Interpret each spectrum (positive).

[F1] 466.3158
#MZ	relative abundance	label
56.0499	162	C3H6N+
61.0111	122
70.0655	877	C4H8N+
72.0809	624	C4H10N+
76.0395	114	C2H6NO2+
84.0445	129	C4H6NO+
84.0809	1000	C5H10N+
86.0966	711	C5H12N+
87.0552	109
104.0529	357
105.0702	120	C8H9+
110.0712	394
119.0104	131
120.0809	361	C8H10N+
129.1021	996
141.0182	329	C6H5O4+
158.0801	105
159.1170	130	C12H15+
161.1331	115	C12H17+
173.1325	116	C13H17+
194.9343	117
199.1480	114	C15H19+
209.1329	142	C16H17+
215.1797	97	C16H23+
255.2109	140	C19H27+
262.9232	106
271.2430	98	C20H31+
289.2523	155	C20H33O+
290.2555	136
291.1199	384
319.2400	383
337.2533	487	C24H33O+
367.2754	119
387.1401	96
412.2868	634
449.1397	137
Which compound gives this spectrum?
[M+H]+ of C26H43NO6; a weak lead is glycocholic acid, CC(CCC(=O)NCC(=O)O)C1CCC2C3C(O)CC4CC(O)CCC4(C)C3CC(O)C12C or something close to it. Observed at 271 s.

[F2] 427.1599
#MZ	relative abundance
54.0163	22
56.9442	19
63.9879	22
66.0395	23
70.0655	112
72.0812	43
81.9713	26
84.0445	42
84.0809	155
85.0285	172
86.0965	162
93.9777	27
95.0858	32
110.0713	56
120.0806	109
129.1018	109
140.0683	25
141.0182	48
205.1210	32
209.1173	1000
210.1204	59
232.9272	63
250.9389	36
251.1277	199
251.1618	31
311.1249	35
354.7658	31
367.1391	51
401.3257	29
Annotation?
Losses from the precursor: C6H8O6 to 251.1277. Low-mass fragments fit 120.0806 C8H10N+, 110.0713 C5H8N3+, 86.0965 C5H12N+, 85.0285 C4H5O2+, 84.0809 C5H10N+, 70.0655 C4H8N+. Possible markers: 86.0965 (leucine or isoleucine immonium), 84.0809 (lysine or pipecolate immonium). Observed at 273 s.

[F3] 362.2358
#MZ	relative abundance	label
60.0814	112	C3H10N+
69.0704	19
70.0656	72	C4H8N+
72.0810	29
74.9661	17
80.0189	17
84.0810	86	C5H10N+
85.0285	1000	C4H5O2+
86.0966	36
88.0395	67	C3H6NO2+
90.9767	356
97.0650	24
107.0857	20
110.0716	36
116.1210	18
129.1031	31
130.0862	209	C6H12NO2+
135.1171	100	C10H15+
144.1021	26
153.1278	103	C10H17O+
158.9641	138
159.1192	18
255.1597	231	C14H23O4+
303.1571	69
362.2356	545	C18H36NO4S+ (precursor)
Best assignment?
Tentative composition C18H36NO4S+. Observed at 276 s.
Chance of each structure for C18H36NO4S [M]+: 0.08 C[N+](C)(C)CC(CC(=O)O)OC(=O)CCCCCCCCCCS (in silico); 0.08 CSCCCCCCCCCC(=O)OC(CC(=O)O)C[N+](C)(C)C (in silico); 0.84 something else

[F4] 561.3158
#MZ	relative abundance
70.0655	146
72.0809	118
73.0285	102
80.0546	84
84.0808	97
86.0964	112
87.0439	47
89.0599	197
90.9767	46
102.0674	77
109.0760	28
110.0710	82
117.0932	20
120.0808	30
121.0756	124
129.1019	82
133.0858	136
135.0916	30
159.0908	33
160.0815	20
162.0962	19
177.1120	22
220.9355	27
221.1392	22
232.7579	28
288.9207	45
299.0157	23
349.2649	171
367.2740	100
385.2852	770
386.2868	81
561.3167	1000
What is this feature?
Losses from the precursor: C6H8O6 to 385.2852. Low-mass fragments fit 133.0858 C6H13O3+, 129.1019 C6H13N2O+, 121.0756 C7H9N2+, 110.0710 C5H8N3+, 89.0599 C4H9O2+, 87.0439 C4H7O2+, 86.0964 C5H12N+, 84.0808 C5H10N+, 73.0285 C3H5O2+, 72.0809 C4H10N+, 70.0655 C4H8N+. Possible markers: 133.0858 (polyethylene glycol unit), 89.0599 (polyethylene glycol unit), 70.0655 (proline immonium). Tentative formulas, best first: C30H45N2O8+, score 0.24. Observed at 278 s.

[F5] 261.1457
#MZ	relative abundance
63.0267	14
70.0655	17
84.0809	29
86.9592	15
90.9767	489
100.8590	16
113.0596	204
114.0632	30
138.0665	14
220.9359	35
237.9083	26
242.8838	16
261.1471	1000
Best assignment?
Ion formula C14H22NaO3+; adduct and structure open. Another ion of the same compound would help confirm this. Observed at 281 s.

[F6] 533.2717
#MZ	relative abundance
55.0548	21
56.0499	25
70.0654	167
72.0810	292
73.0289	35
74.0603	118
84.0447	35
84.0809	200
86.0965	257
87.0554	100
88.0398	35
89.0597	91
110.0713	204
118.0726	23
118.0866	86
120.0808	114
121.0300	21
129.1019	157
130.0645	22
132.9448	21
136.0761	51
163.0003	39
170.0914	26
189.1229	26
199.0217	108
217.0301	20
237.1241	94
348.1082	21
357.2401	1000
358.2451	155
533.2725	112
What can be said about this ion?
Losses from the precursor: C6H8O6 to 357.2401. Low-mass fragments fit 136.0761 C8H10NO+, 129.1019 C6H13N2O+, 120.0808 C8H10N+, 118.0866 C5H12NO2+, 110.0713 C5H8N3+, 89.0597 C4H9O2+, 87.0554 C3H7N2O+, 86.0965 C5H12N+, 84.0809 C5H10N+, 74.0603 C3H8NO+, 72.0810 C4H10N+, 70.0654 C4H8N+. Possible markers: 110.0713 (histidine immonium), 86.0965 (leucine or isoleucine immonium), 84.0809 (lysine or pipecolate immonium). Tentative formulas, best first: C25H37N6O7+, score 0.16. Observed at 282 s.

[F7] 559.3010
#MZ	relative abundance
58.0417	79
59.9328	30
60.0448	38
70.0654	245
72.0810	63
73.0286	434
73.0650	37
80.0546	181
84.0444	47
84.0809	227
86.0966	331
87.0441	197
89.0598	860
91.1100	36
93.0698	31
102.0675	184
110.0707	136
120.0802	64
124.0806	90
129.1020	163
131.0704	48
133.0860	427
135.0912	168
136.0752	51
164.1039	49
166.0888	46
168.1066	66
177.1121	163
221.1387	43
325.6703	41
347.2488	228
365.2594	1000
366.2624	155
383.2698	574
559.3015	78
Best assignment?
Losses from the precursor: C6H8O6 to 383.2698. Tentative formulas, best first: C30H43N2O8+, score 0.50. If C30H43N2O8+: fragment formulas: 383.2698 C24H35N2O2+, 365.2594 C24H33N2O+, 347.2488 C24H31N2+, 136.0752 C8H10NO+, 135.0912 C8H11N2+, 131.0704 C6H11O3+, 129.1020 C6H13N2O+, 120.0802 C8H10N+, 87.0441 C4H7O2+, 86.0966 C5H12N+, 84.0809 C5H10N+, 84.0444 C4H6NO+, 73.0286 C3H5O2+, 72.0810 C4H10N+, 70.0654 C4H8N+. Observed at 282 s.

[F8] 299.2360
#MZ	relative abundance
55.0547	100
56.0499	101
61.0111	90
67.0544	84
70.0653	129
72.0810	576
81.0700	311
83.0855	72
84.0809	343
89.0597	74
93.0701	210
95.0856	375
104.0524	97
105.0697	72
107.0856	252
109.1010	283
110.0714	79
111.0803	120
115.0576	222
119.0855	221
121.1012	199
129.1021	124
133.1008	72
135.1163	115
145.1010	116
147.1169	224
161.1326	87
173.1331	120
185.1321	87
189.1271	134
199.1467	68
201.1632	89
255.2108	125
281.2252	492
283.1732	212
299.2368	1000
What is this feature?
Losses from the precursor: H2O to 281.2252. Low-mass fragments fit 173.1331 C13H17+, 161.1326 C12H17+, 147.1169 C11H15+, 145.1010 C11H13+, 135.1163 C10H15+, 133.1008 C10H13+, 121.1012 C9H13+, 119.0855 C9H11+, 111.0803 C7H11O+, 109.1010 C8H13+, 107.0856 C8H11+, 105.0697 C8H9+, 95.0856 C7H11+, 93.0701 C7H9+, 89.0597 C4H9O2+, 84.0809 C5H10N+, 83.0855 C6H11+, 81.0700 C6H9+, 72.0810 C4H10N+, 70.0653 C4H8N+, 67.0544 C5H7+, 56.0499 C3H6N+, 55.0547 C4H7+. Possible markers: 84.0809 (lysine or pipecolate immonium), 70.0653 (proline immonium). Observed at 282 s.

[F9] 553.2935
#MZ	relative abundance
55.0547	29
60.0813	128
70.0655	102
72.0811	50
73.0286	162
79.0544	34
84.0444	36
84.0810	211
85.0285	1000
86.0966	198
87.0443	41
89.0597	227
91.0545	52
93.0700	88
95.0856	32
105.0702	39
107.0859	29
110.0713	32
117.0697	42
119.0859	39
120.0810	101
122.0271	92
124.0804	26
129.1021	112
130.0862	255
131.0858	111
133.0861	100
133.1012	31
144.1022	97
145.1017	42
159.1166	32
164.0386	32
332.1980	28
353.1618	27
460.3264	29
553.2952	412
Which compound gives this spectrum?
Tentative formulas, best first: C28H45N2O7S+, score 0.51. If C28H45N2O7S+: fragments: 145.1017 C11H13+, 144.1022 C7H14NO2+, 131.0858 C10H11+, 130.0862 C6H12NO2+, 129.1021 C6H13N2O+, 122.0271 C3H8NO2S+, 120.0810 C8H10N+, 117.0697 C9H9+, 93.0700 C7H9+, 91.0545 C7H7+, 87.0443 C4H7O2+, 86.0966 C5H12N+, 85.0285 C4H5O2+, 84.0810 C5H10N+, 73.0286 C3H5O2+, 72.0811 C4H10N+, 70.0655 C4H8N+, 60.0813 C3H10N+. Observed at 283 s.

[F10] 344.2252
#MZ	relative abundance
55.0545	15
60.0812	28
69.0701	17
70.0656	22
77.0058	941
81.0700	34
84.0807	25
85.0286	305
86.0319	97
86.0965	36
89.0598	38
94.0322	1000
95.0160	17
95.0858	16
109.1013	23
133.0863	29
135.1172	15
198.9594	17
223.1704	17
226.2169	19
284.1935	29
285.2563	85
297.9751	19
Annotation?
Tentative formulas, best first: C18H34NO3S+, score 0.82. The first would be C18H33NO3S as [M+H]+. If C18H34NO3S+: assigned ions: 94.0322 C2H8NOS+, 85.0286 C4H5O2+, 77.0058 C2H5OS+. Observed at 289 s.

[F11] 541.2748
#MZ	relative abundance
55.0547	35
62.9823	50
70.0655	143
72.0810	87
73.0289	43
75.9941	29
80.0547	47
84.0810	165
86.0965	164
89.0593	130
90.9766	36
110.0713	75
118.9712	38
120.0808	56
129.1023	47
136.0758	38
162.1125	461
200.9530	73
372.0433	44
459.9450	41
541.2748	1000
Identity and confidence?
Low-mass fragments fit 162.1125 C7H16NO3+, 136.0758 C8H10NO+, 129.1023 C6H13N2O+, 120.0808 C8H10N+, 110.0713 C5H8N3+, 89.0593 C4H9O2+, 86.0965 C5H12N+, 84.0810 C5H10N+, 73.0289 C3H5O2+, 72.0810 C4H10N+, 70.0655 C4H8N+, 55.0547 C4H7+. Possible markers: 110.0713 (histidine immonium), 89.0593 (polyethylene glycol unit), 86.0965 (leucine or isoleucine immonium). Observed at 291 s.

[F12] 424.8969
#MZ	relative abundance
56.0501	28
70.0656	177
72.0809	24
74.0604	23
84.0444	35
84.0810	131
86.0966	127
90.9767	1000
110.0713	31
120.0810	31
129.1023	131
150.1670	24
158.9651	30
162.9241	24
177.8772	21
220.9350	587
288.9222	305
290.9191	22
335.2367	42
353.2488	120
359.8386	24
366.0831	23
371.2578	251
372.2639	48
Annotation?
Low-mass fragments fit 129.1023 C6H13N2O+, 86.0966 C5H12N+, 84.0810 C5H10N+, 70.0656 C4H8N+. Possible markers: 70.0656 (proline immonium). Observed at 293 s.

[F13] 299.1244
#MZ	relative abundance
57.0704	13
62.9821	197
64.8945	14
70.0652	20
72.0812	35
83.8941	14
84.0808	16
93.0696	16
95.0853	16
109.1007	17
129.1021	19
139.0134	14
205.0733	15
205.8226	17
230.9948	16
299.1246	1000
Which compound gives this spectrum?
Low-mass fragments fit 139.0134 C5H3N2O3+, 129.1021 C6H13N2O+, 109.1007 C8H13+, 95.0853 C7H11+, 93.0696 C7H9+, 84.0808 C5H10N+, 72.0812 C4H10N+, 70.0652 C4H8N+, 57.0704 C4H9+. Observed at 298 s.

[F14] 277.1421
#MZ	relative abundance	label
70.0653	63
71.0691	56
84.9599	113
88.0757	107
89.0792	105
90.9768	110
93.0701	53	C7H9+
99.9874	81
106.0862	82
119.0854	59	C9H11+
128.0779	53
151.0753	90	C9H11O2+
165.0910	261	C10H13O2+
175.1114	64	C12H15O+
177.0907	70	C11H13O2+
189.0906	240	C12H13O2+ loss of C4H8O2
189.1277	84	C13H17O+ loss of C3H4O3
203.1071	238	C13H15O2+ loss of C3H6O2
203.1432	109	C14H19O+ loss of C2H2O3
213.1283	100	C15H17O+ loss of CH2O2 + H2O
215.1066	269	C14H15O2+ loss of C2H6O2
217.1227	338	C14H17O2+ loss of C2H4O2
223.1122	72	C16H15O+ loss of 3 H2O
226.0985	70
231.1379	1000	C15H19O2+ loss of CH2O2
232.1414	68
241.1229	343	C16H17O2+ loss of 2 H2O
258.2701	305
259.1328	830	C16H19O3+ loss of H2O
277.1438	404	C16H21O4+ (precursor)
Which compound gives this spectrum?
Ion C16H21O4+, likely [M+H]+ of C16H20O4; structure open. Observed at 298 s.
Chance of each structure: 0.21 CC1=C(C)C(=O)C(CCC2(C)CCC(=O)O2)=C(C)C1=O as [M+H]+; 0.16 CC(=CCC1=C(C)C(=O)C(C)=C(C)C1=O)CCC(=O)O as [M+H]+; 0.07 Tocopheronic acid, CC1=C(C)C(=O)C(CCC(C)(O)CCC(=O)O)=C(C)C1=O as [M+H-H2O]+; 0.56 something else

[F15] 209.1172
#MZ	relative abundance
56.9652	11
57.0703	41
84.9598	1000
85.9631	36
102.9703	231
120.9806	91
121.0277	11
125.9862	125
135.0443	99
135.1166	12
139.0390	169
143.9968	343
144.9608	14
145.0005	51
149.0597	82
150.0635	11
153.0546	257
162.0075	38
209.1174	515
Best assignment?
Tentative composition C12H17O3+. This spectrum alone may not be enough to confirm it. Much of the strong signal is not assigned to this ion. Observed at 311 s.

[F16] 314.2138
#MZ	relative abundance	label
67.0546	66	C5H7+
69.0700	47	C5H9+
70.0653	62	C4H8N+
79.0542	278	C6H7+
81.0698	158	C6H9+
83.0856	44	C6H11+
84.0806	44	C5H10N+
84.9595	69
85.0283	107	C4H5O2+
85.0649	58	C5H9O+
85.1014	58	C6H13+
90.1236	42
93.0699	484	C7H9+
95.0853	90	C7H11+
107.0853	352	C8H11+
109.1012	56	C8H13+
119.0850	71	C9H11+
121.1012	406	C9H13+
123.1164	70	C9H15+
126.1264	49
135.0802	89	C9H11O+
135.1170	88	C10H15+
145.1008	88	C11H13+
149.0596	388	C9H9O2+
153.0912	51	C9H13O2+
161.1329	101	C12H17+
163.1482	1000	C12H19+
177.1645	327	C13H21+
182.0193	55
187.1476	254	C14H19+
195.1172	44
205.1580	336	C14H21O+
267.9302	49
268.9101	51
272.2302	45
297.1873	224	C17H29O2S+ loss of NH3
Annotation?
Tentative composition C17H32NO2S+. Observed at 315 s.

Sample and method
Sample origin: Homo sapiens
Mass spectrometer: Q Exactive
Preparation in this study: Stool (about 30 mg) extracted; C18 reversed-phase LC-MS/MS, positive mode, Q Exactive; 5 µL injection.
Study design: Human stool samples from people with inflammatory bowel disease were analysed by untargeted LC-MS/MS in positive mode. The set includes solvent blanks, washes, standard mixes and a QC.
Method: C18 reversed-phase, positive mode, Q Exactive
Clinical group: inflammatory bowel disease
Material: feces
Study: SEED - Hyperbaric
Repository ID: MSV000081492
